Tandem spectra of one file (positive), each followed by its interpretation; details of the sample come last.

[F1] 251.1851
strong (>30%): 59.0498 [C3H7O+]
medium (5-30%): 66.0894 66.0932 117.0912 [C6H13O2+]
weak (<5%): 60.0530 175.1323
Result: Tentatively Tetrapropylene glycol, CC(O)COC(C)COC(C)COC(C)CO (C12H26O5, [M+H]+). Likely class: Organooxygen compounds. Confidence 0.52. Elutes at 13.3 min.
Structure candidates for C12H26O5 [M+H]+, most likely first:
  Tetrapropylene glycol, CC(O)COC(C)COC(C)COC(C)CO, p=0.52
  CC(O)COCC(C)OC(C)COCC(C)O, p=0.07
  1-[2-[2-(2-hydroxypropoxy)propoxy]propoxy]propan-2-ol, CC(O)COCC(C)OCC(C)OCC(C)O, p=0.06
  3-[3-[3-(3-hydroxypropoxy)propoxy]propoxy]propan-1-ol, OCCCOCCCOCCCOCCCO, p=0.04
  not listed, p=0.31

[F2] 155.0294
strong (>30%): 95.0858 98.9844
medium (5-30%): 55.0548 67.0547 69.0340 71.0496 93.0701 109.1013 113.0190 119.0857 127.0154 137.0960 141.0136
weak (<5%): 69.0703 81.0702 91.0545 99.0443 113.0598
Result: Low-mass fragments fit 69.0340 C4H5O+, 67.0547 C5H7+, 55.0548 C4H7+. Elutes at 13.5 min.

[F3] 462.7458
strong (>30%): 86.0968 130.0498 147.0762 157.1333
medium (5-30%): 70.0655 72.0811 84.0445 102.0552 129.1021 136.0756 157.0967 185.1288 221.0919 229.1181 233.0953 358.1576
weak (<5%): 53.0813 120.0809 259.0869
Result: Low-mass fragments fit 147.0762 C5H11N2O3+, 136.0756 C8H10NO+, 130.0498 C5H8NO3+, 129.1021 C6H13N2O+, 102.0552 C4H8NO2+, 86.0968 C5H12N+, 84.0445 C4H6NO+, 72.0811 C4H10N+, 70.0655 C4H8N+. Commonly read as 86.0968 (leucine or isoleucine immonium), 70.0655 (proline immonium), though other structures fit. Elutes at 13.4 min.

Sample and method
Organism or sample type: Pavona decussata
MS platform: ThermoTM Q-ExactiveTM mass spectrometer
Preparation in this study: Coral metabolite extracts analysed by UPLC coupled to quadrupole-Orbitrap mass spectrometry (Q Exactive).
Sample: material: coral
Project: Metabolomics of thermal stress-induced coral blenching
